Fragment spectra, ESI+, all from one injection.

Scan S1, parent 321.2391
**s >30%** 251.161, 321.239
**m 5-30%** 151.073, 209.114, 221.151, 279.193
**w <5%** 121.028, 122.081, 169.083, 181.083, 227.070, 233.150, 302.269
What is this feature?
Tentative formulas, best first: C18H34NaO3+ 0.13. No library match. RT = 468 s

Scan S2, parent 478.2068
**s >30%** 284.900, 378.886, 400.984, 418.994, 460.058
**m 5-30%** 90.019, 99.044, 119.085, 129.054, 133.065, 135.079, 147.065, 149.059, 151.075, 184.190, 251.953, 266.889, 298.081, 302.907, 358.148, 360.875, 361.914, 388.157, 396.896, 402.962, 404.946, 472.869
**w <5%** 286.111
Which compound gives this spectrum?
Fragments with one fitting formula: 147.065 C6H11O4+, 119.085 C9H11+, 99.044 C5H7O2+. No confident formula. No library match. RT = 469 s

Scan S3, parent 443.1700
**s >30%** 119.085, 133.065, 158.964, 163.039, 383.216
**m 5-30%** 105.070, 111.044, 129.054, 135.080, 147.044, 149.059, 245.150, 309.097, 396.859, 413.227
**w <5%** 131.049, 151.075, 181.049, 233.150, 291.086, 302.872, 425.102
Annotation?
Fragments with one fitting formula: 135.080 C9H11O+, 129.054 C6H9O3+, 119.085 C9H11+, 111.044 C6H7O2+, 105.070 C8H9+. No confident formula. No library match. RT = 472 s

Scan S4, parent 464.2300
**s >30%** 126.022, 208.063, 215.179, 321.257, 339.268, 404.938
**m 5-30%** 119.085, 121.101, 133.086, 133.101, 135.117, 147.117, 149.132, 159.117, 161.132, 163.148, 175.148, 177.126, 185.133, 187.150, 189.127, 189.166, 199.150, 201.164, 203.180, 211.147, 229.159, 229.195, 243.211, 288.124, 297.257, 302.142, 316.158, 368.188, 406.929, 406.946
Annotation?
Fragments with one fitting formula: 161.132 C12H17+, 159.117 C12H15+, 149.132 C11H17+, 147.117 C11H15+, 135.117 C10H15+. No confident formula. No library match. RT = 475 s

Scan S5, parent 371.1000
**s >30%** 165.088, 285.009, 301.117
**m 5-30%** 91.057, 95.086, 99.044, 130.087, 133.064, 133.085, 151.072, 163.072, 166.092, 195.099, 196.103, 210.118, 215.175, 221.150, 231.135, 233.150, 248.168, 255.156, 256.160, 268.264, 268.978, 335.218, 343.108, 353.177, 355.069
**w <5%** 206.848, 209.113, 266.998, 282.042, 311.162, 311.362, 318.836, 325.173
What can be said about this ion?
Fragments with one fitting formula: 130.087 C6H12NO2+, 99.044 C5H7O2+, 95.086 C7H11+. No confident formula. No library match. RT = 480 s

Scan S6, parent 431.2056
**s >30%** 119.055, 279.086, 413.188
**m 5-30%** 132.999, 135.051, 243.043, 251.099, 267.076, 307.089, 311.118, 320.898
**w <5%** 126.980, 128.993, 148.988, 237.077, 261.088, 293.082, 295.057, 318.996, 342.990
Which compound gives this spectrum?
The ion is C24H31O7+. This scan alone may not settle the call. RT = 483 s

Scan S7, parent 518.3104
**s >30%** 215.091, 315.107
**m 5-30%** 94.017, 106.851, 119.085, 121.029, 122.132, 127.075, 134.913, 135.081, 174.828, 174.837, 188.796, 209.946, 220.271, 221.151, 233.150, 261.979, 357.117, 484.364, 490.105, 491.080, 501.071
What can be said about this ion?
Fragments with one fitting formula: 135.081 C9H11O+, 119.085 C9H11+. No confident formula. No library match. RT = 484 s

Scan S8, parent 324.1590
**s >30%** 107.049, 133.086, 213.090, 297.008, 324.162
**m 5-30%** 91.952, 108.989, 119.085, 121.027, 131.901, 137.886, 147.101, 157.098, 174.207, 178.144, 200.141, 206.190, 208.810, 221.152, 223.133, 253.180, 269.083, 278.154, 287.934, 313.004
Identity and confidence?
Losses from the precursor: CH2O2 to 278.154. Peaks explained: 278.154 C19H20NO+, 213.090 C14H13O2+, 147.101 C7H15O3+, 119.085 C9H11+, 107.049 C7H7O+. Tentative composition C20H22NO3+. Estimated probability 0.84. RT = 493 s

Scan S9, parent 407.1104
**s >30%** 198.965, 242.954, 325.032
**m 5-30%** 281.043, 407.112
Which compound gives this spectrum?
Tentative formulas, best first: C15H23N2O9S+ 0.48. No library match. RT = 494 s

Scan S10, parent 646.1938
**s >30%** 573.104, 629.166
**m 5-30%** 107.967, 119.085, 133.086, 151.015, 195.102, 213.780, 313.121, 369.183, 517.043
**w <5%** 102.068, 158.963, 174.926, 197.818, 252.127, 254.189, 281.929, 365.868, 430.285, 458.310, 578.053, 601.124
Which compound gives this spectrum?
Fragments with one fitting formula: 133.086 C6H13O3+. Tentative formulas, best first: C30H36F3KN3O5S+ 0.32. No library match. RT = 508 s

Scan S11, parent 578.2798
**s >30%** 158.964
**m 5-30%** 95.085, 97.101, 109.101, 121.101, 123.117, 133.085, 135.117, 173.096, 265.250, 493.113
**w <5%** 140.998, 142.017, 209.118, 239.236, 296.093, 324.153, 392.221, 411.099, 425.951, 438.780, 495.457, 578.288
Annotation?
Fragments with one fitting formula: 123.117 C9H15+, 121.101 C9H13+, 109.101 C8H13+, 97.101 C7H13+, 95.085 C7H11+. No confident formula. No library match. RT = 511 s

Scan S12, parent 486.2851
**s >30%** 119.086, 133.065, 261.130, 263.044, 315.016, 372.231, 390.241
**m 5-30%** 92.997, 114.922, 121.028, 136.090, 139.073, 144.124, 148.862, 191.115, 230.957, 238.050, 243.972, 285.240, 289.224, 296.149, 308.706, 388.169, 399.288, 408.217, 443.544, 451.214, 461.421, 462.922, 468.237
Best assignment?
Fragments with one fitting formula: 144.124 C5H14N5+, 119.086 C9H11+. No confident formula. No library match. RT = 513 s

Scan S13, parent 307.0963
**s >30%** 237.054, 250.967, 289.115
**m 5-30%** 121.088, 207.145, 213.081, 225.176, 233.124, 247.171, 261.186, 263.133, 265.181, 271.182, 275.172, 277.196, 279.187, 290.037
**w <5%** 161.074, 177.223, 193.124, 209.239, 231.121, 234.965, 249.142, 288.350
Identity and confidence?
The ion is C19H15O4+. This scan alone may not settle the call. Much of the strong signal is not assigned to this ion. RT = 516 s

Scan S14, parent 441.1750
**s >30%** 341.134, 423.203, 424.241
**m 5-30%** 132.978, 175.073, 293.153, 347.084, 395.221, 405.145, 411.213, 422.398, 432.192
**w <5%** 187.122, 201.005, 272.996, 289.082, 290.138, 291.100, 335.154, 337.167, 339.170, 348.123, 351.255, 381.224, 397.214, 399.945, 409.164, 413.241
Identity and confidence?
Tentative composition C21H29O10+. This scan alone may not settle the call. Much of the strong signal is not assigned to this ion. RT = 532 s

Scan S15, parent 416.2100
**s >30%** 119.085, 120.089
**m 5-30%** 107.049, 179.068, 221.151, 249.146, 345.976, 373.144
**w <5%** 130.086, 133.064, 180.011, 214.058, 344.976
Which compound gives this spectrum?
Fragments with one fitting formula: 119.085 C9H11+, 107.049 C7H7O+. No confident formula. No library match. RT = 534 s

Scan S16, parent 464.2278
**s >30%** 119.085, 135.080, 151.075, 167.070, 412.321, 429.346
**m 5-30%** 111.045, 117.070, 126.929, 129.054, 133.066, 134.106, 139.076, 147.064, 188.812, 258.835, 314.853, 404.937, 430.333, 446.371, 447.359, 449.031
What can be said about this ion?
Tentative composition C24H34NO8+. This scan alone may not settle the call. Estimated probability 0.74. RT = 538 s

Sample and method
Organism or sample type: Homo sapiens
Instrument: LTQ Orbitrap Velos
Preparation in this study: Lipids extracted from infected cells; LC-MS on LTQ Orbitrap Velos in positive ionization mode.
Dose: MOI 5
Material: cells
Time: 60 h post-infection
Method: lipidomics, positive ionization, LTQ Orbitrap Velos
Treatment: icSARS-CoV infection
Strain: 2B4
Data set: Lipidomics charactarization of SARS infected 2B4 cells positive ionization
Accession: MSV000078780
